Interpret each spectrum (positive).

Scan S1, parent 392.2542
(86.097,100) <C5H12N+>|(120.081,30) <C8H10N+>|(166.086,4) <C9H12NO2+>|(199.181,38) <C11H23N2O+>|(227.175,12) <C12H23N2O2+>|(233.165,14) <C14H21N2O+>|(261.160,4) <C15H21N2O2+>|(279.170,9) <C15H23N2O3+>
What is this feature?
Tentatively Leu-Leu-Phe, CC(C)CC(N)C(=O)NC(CC(C)C)C(=O)NC(Cc1ccccc1)C(=O)O or a related isomer (C21H33N3O4, [M+H]+). Class: Polypeptides. Confidence 0.52. tR 5.3 min.
Structure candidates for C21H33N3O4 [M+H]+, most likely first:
  Leu-Leu-Phe, CC(C)CC(N)C(=O)NC(CC(C)C)C(=O)NC(Cc1ccccc1)C(=O)O: 0.21
  Ile-Leu-Phe, CCC(C)C(N)C(=O)NC(CC(C)C)C(=O)NC(Cc1ccccc1)C(=O)O: 0.05
  Leu-Ile-Phe, CCC(C)C(NC(=O)C(N)CC(C)C)C(=O)NC(Cc1ccccc1)C(=O)O: 0.05
  Ile-Ile-Phe, CCC(C)C(N)C(=O)NC(C(=O)NC(Cc1ccccc1)C(=O)O)C(C)CC: 0.04
  not listed: 0.65

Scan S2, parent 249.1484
(119.086,47) <C9H11+>|(133.101,33)|(147.080,29) <C10H11O+>|(147.117,28) <C11H15+>|(189.127,40) <C13H17O+>|(203.143,34) <C14H19O+>|(204.102,36)|(213.128,29) <C15H17O+>|(231.137,59)|(249.150,100) <C15H21O3+ precursor>
What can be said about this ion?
The ion is C15H21O3+. Confidence 1.00. tR 5.0 min.

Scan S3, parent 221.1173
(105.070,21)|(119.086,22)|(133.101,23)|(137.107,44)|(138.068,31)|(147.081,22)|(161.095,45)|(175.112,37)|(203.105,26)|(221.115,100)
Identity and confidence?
Precursor loses CH2O2 to 175.112, C2H4O2 to 161.095. Low-mass fragments fit 119.086 C9H11+, 105.070 C8H9+. tR 5.2 min.

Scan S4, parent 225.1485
(85.029,32) <C4H5O2+>|(99.044,34) <C5H7O2+>|(109.101,41) <C8H13+>|(143.026,78)|(147.117,39) <C11H15+>|(149.096,40) <C10H13O+>|(157.041,100)|(171.117,43) <C13H15+>|(189.127,89) <C13H17O+>|(207.138,67) <C13H19O2+>
Identity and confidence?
C13H21O3+; most likely C13H20O3 as [M+H]+. No structure assigned. Confidence 0.96. tR 5.3 min.

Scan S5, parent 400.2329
(91.055,4) <C7H7+>|(125.060,15) <C7H9O2+>|(157.101,4) <C12H13+>|(163.112,29) <C11H15O+>|(181.122,100) <C11H17O2+>|(311.164,4) <C20H23O3+>|(329.174,7) <C20H25O4+>|(347.188,8)|(382.201,6)
What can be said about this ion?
C20H34NO7+; most likely C20H30O7 as [M+NH4]+. No structure assigned. This scan alone may not settle the call. Confidence 0.84. tR 5.5 min.

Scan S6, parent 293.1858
(86.097,100) <C5H12N+>|(120.081,48) <C8H10N+>|(180.102,72) <C10H14NO2+>|(275.129,5)|(293.183,6) <C16H25N2O3+ precursor>
Which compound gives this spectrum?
Tentatively COC(=O)C(Cc1ccccc1)NC(=O)C(N)CC(C)C or a related isomer (C16H24N2O3, [M+H]+). Class: Carboxylic acids and derivatives. Confidence 0.68. tR 5.2 min.
Structure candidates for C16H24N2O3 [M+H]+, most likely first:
  COC(=O)C(Cc1ccccc1)NC(=O)C(N)CC(C)C: 0.68
  not listed: 0.32

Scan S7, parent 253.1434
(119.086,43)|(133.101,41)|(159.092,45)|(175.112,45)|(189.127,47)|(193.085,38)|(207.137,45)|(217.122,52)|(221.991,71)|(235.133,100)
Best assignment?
Precursor loses H2O to 235.133, 2 H2O to 217.122, CH2O2 to 207.137, CH2O2 + H2O to 189.127. Low-mass fragments fit 159.092 C10H11N2+, 119.086 C9H11+. tR 5.1 min.

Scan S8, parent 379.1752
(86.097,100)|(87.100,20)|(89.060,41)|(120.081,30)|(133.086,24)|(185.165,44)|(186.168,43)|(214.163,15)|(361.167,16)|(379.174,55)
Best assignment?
Low-mass fragments fit 120.081 C8H10N+, 89.060 C4H9O2+, 86.097 C5H12N+. tR 5.0 min.

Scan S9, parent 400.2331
(86.097,20)|(125.060,16) <C7H9O2+>|(163.112,38) <C11H15O+>|(181.122,100) <C11H17O2+>|(283.170,14) <C19H23O2+>|(311.163,17) <C20H23O3+>|(319.155,12) <C18H23O5+>|(329.176,28) <C20H25O4+>|(347.186,24) <C20H27O5+>|(365.160,18)
What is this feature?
Tentative composition C20H34NO7+. This scan alone may not settle the call. Confidence 0.79. tR 5.2 min.

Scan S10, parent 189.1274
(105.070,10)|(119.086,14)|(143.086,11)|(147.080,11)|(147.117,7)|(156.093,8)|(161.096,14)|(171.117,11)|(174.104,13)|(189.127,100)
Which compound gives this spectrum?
Precursor loses H2O to 171.117, C2H4 to 161.096, C3H6 to 147.080, C2H6O to 143.086. Low-mass fragments fit 171.117 C13H15+, 147.117 C11H15+, 143.086 C11H11+, 119.086 C9H11+, 105.070 C8H9+. tR 5.1 min.

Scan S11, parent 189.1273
(105.070,18) <C8H9+>|(119.086,22) <C9H11+>|(143.085,15) <C11H11+>|(145.101,17)|(147.081,19) <C10H11O+>|(147.117,24) <C11H15+>|(148.076,70)|(156.093,16) <C12H12+•>|(171.117,33) <C13H15+>|(189.127,100) <C13H17O+ precursor>
What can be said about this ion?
The ion is C13H17O+. Confidence 1.00. tR 5.3 min.

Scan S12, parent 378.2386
(86.097,100) <C5H12N+>|(120.081,74) <C8H10N+>|(166.086,9) <C9H12NO2+>|(185.165,82) <C10H21N2O+>|(213.160,26) <C11H21N2O2+>|(219.149,28) <C13H19N2O+>|(233.166,7) <C14H21N2O+>|(247.145,8) <C14H19N2O2+>|(279.171,5) <C15H23N2O3+>
Annotation?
Tentatively Ile-Val-Phe, CCC(C)C(N)C(=O)NC(C(=O)NC(Cc1ccccc1)C(=O)O)C(C)C or a related isomer (C20H31N3O4, [M+H]+). Class: Polypeptides. Confidence 0.52. tR 5.0 min.
Structure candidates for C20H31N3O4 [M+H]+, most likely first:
  Ile-Val-Phe, CCC(C)C(N)C(=O)NC(C(=O)NC(Cc1ccccc1)C(=O)O)C(C)C: 0.13
  Leu-Val-Phe, CC(C)CC(N)C(=O)NC(C(=O)NC(Cc1ccccc1)C(=O)O)C(C)C: 0.10
  Val-Leu-Phe, CC(C)CC(NC(=O)C(N)C(C)C)C(=O)NC(Cc1ccccc1)C(=O)O: 0.07
  Val-Ile-Phe, CCC(C)C(NC(=O)C(N)C(C)C)C(=O)NC(Cc1ccccc1)C(=O)O: 0.06
  not listed: 0.64

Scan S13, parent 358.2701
(86.097,100) <C5H12N+>|(199.181,55) <C11H23N2O+>|(227.175,19) <C12H23N2O2+>|(245.186,7) <C12H25N2O3+>
Which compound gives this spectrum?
C18H36N3O4+; most likely C18H35N3O4 as [M+H]+. No structure assigned. Confidence 0.98. tR 5.1 min.
Structure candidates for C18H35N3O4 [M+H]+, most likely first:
  Leu-leu-leu, CC(C)CC(N)C(=O)NC(CC(C)C)C(=O)NC(CC(C)C)C(=O)O: 0.15
  Ile-Ile-Ile, CCC(C)C(N)C(=O)NC(C(=O)NC(C(=O)O)C(C)CC)C(C)CC: 0.04
  not listed: 0.81

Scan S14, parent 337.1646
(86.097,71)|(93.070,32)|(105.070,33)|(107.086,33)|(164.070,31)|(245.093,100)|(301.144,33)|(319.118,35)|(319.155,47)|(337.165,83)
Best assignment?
Precursor loses H2O to 319.155, 2 H2O to 301.144. Low-mass fragments fit 107.086 C8H11+, 105.070 C8H9+, 93.070 C7H9+, 86.097 C5H12N+. tR 4.9 min.

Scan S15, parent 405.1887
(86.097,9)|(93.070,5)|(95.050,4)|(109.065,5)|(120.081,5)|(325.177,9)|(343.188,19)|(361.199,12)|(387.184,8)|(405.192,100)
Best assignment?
Precursor loses CO2 to 361.199. Low-mass fragments fit 120.081 C8H10N+, 109.065 C7H9O+, 95.050 C6H7O+, 93.070 C7H9+, 86.097 C5H12N+. tR 5.3 min.

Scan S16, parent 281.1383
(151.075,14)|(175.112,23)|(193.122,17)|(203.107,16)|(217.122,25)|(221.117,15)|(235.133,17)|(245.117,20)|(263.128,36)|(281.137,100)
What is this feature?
Precursor loses H2O to 263.128, 2 H2O to 245.117, CH2O2 to 235.133, CH2O2 + H2O to 217.122. tR 5.0 min.

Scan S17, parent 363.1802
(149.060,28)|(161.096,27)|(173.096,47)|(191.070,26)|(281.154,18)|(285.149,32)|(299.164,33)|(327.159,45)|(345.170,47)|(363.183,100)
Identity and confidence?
Precursor loses H2O to 345.170, 2 H2O to 327.159, CH2O2 + H2O to 299.164. tR 5.3 min.

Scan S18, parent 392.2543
(86.097,100) <C5H12N+>|(120.081,7) <C8H10N+>|(149.024,5) <C8H5O3+>|(199.181,51) <C11H23N2O+>|(227.176,13) <C12H23N2O2+>
Which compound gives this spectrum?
Tentatively Leu-Leu-Phe, CC(C)CC(N)C(=O)NC(CC(C)C)C(=O)NC(Cc1ccccc1)C(=O)O or a related isomer (C21H33N3O4, [M+H]+). Class: Polypeptides. Confidence 0.52. tR 5.1 min.
Structure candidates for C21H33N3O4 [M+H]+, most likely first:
  Leu-Leu-Phe, CC(C)CC(N)C(=O)NC(CC(C)C)C(=O)NC(Cc1ccccc1)C(=O)O: 0.21
  Ile-Leu-Phe, CCC(C)C(N)C(=O)NC(CC(C)C)C(=O)NC(Cc1ccccc1)C(=O)O: 0.05
  Leu-Ile-Phe, CCC(C)C(NC(=O)C(N)CC(C)C)C(=O)NC(Cc1ccccc1)C(=O)O: 0.05
  Ile-Ile-Phe, CCC(C)C(N)C(=O)NC(C(=O)NC(Cc1ccccc1)C(=O)O)C(C)CC: 0.04
  not listed: 0.65

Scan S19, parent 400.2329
(125.060,15) <C7H9O2+>|(163.112,26) <C11H15O+>|(181.122,100) <C11H17O2+>|(329.174,6) <C20H25O4+>|(347.186,6) <C20H27O5+>
What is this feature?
Tentative composition C20H34NO7+. This scan alone may not settle the call. Confidence 0.74. tR 5.3 min.

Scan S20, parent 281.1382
(107.086,26) <C8H11+>|(175.112,26) <C12H15O+>|(203.107,28) <C13H15O2+>|(217.122,45) <C14H17O2+>|(221.991,68)|(235.133,36) <C14H19O3+>|(245.117,31) <C15H17O3+>|(263.128,60) <C15H19O4+>|(263.164,100)|(281.137,93) <C15H21O5+ precursor>
Best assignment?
C15H21O5+; most likely C15H20O5 as [M+H]+. No structure assigned. Confidence 0.84. tR 5.5 min.

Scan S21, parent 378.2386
(86.097,100) <C5H12N+>|(120.081,49) <C8H10N+>|(166.086,11) <C9H12NO2+>|(185.165,94) <C10H21N2O+>|(213.160,30) <C11H21N2O2+>|(219.149,13) <C13H19N2O+>|(233.165,7) <C14H21N2O+>|(279.170,8) <C15H23N2O3+>
Identity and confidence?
Tentatively Ile-Val-Phe, CCC(C)C(N)C(=O)NC(C(=O)NC(Cc1ccccc1)C(=O)O)C(C)C or a related isomer (C20H31N3O4, [M+H]+). Class: Polypeptides. Confidence 0.52. tR 4.9 min.
Structure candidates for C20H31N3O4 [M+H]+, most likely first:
  Ile-Val-Phe, CCC(C)C(N)C(=O)NC(C(=O)NC(Cc1ccccc1)C(=O)O)C(C)C: 0.13
  Leu-Val-Phe, CC(C)CC(N)C(=O)NC(C(=O)NC(Cc1ccccc1)C(=O)O)C(C)C: 0.10
  Val-Leu-Phe, CC(C)CC(NC(=O)C(N)C(C)C)C(=O)NC(Cc1ccccc1)C(=O)O: 0.07
  Val-Ile-Phe, CCC(C)C(NC(=O)C(N)C(C)C)C(=O)NC(Cc1ccccc1)C(=O)O: 0.06
  not listed: 0.64

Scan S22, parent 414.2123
(86.097,9) <C5H12N+>|(104.107,100) <C5H14NO+>|(132.102,22) <C6H14NO2+>|(361.164,5) <C20H25O6+>|(379.136,4)|(379.175,5) <C20H27O7+>|(414.212,65) <C20H32NO8+ precursor>
Best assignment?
Tentative composition C20H32NO8+. This ion alone may not settle the call. Confidence 0.55. tR 5.4 min.

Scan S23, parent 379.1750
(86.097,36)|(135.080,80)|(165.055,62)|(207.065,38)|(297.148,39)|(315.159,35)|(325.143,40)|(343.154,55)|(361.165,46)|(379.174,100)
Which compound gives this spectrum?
Precursor loses H2O to 361.165, 2 H2O to 343.154, 3 H2O to 325.143, CH2O2 + H2O to 315.159. Low-mass fragments fit 86.097 C5H12N+. tR 5.5 min.

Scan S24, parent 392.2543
(86.097,100) <C5H12N+>|(120.081,95) <C8H10N+>|(149.023,8) <C8H5O3+>|(150.027,4)|(199.181,20) <C11H23N2O+>|(227.176,5) <C12H23N2O2+>|(233.165,69) <C14H21N2O+>|(261.160,15) <C15H21N2O2+>|(279.170,6) <C15H23N2O3+>
Annotation?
Tentatively Phe-Leu-Ile, CCC(C)C(NC(=O)C(CC(C)C)NC(=O)C(N)Cc1ccccc1)C(=O)O or a related isomer (C21H33N3O4, [M+H]+). Class: Polypeptides. Confidence 0.52. tR 5.5 min.

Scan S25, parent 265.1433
(79.055,21) <C6H7+>|(95.050,20) <C6H7O+>|(119.086,21) <C9H11+>|(145.101,22)|(159.117,22) <C12H15+>|(187.112,21) <C13H15O+>|(201.127,29) <C14H17O+>|(229.122,32) <C15H17O2+>|(247.131,44)|(265.142,100) <C15H21O4+ precursor>
Identity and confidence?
C15H21O4+; most likely C15H20O4 as [M+H]+. No structure assigned. Confidence 0.84. tR 5.0 min.

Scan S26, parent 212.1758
(152.107,5) <C9H14NO+>|(152.143,38) <C10H18N+>|(170.154,100) <C10H20NO+>|(212.176,72) <C11H22N3O+ precursor>
Which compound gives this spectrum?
C11H22N3O+; most likely C11H21N3O as [M+H]+. No structure assigned. Confidence 0.82. tR 5.1 min.

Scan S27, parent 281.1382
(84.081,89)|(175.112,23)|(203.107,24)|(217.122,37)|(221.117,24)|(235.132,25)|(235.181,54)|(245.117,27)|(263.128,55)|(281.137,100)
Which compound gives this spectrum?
Precursor loses H2O to 263.128, 2 H2O to 245.117, CH2O2 to 235.132, CH2O2 + H2O to 217.122. Low-mass fragments fit 84.081 C5H10N+. tR 5.2 min.

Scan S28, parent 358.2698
(86.097,100) <C5H12N+>|(199.181,55) <C11H23N2O+>|(227.175,17) <C12H23N2O2+>|(245.186,5) <C12H25N2O3+>
Which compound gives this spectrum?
C18H36N3O4+; most likely C18H35N3O4 as [M+H]+. No structure assigned. Confidence 0.98. tR 5.0 min.
Structure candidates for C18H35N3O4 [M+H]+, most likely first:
  Leu-leu-leu, CC(C)CC(N)C(=O)NC(CC(C)C)C(=O)NC(CC(C)C)C(=O)O: 0.15
  Ile-Ile-Ile, CCC(C)C(N)C(=O)NC(C(=O)NC(C(=O)O)C(C)CC)C(C)CC: 0.04
  not listed: 0.81

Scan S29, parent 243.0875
(95.086,1)|(109.101,1)|(119.086,1) <C9H11+>|(123.081,1)|(169.086,2)|(172.087,17) <C10H10N3+>|(198.066,3) <C11H8N3O+>|(200.082,3) <C11H10N3O+>|(216.077,16) <C11H10N3O2+>|(243.087,100) <C12H11N4O2+ precursor>
What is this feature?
Likely lumichrome, Cc1cc2nc3[nH]c(=O)[nH]c(=O)c3nc2cc1C (C12H10N4O2, [M+H]+). Class: Pteridines and derivatives. Confidence 0.75. tR 5.3 min.
Structure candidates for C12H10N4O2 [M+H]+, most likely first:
  lumichrome, Cc1cc2nc3[nH]c(=O)[nH]c(=O)c3nc2cc1C: 0.75
  8,9-dimethyl-1H-pyrimido[5,4-c]cinnoline-2,4-dione, Cc1cc2nnc3c(=O)[nH]c(=O)[nH]c3c2cc1C: 0.05
  not listed: 0.20

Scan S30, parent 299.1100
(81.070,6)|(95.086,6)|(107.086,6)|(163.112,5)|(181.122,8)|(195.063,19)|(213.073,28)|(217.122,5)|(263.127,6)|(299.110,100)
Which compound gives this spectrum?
Low-mass fragments fit 107.086 C8H11+, 95.086 C7H11+, 81.070 C6H9+. tR 5.0 min.

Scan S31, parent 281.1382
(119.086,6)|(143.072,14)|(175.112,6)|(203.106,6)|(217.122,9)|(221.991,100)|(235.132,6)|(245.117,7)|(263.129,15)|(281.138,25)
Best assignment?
C15H21O5+; most likely C15H20O5 as [M+H]+. No structure assigned. Much of the strong signal is not assigned to this ion. tR 5.3 min.

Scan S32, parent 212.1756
(152.107,6) <C9H14NO+>|(152.143,39) <C10H18N+>|(166.122,5) <C10H16NO+>|(170.154,100) <C10H20NO+>|(180.102,4)|(212.176,76) <C11H22N3O+ precursor>
Annotation?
C11H22N3O+; most likely C11H21N3O as [M+H]+. No structure assigned. Confidence 0.80. tR 5.2 min.

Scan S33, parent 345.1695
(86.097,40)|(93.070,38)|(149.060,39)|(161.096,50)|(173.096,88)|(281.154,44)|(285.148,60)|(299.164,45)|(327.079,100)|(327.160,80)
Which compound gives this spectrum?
Precursor loses H2O to 327.160, CH2O2 to 299.164, C2H4O2 to 285.148, CH2O2 + H2O to 281.154. Low-mass fragments fit 93.070 C7H9+. tR 5.4 min.

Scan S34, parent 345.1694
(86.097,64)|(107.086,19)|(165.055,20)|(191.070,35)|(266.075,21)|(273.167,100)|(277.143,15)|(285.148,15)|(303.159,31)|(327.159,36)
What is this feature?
Precursor loses H2O to 327.159, C2H2O to 303.159, C2H4O2 to 285.148. Low-mass fragments fit 107.086 C8H11+, 86.097 C5H12N+. tR 5.5 min.

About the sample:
Source given for the study: environmental samples
Acquired on: Q Exactive
This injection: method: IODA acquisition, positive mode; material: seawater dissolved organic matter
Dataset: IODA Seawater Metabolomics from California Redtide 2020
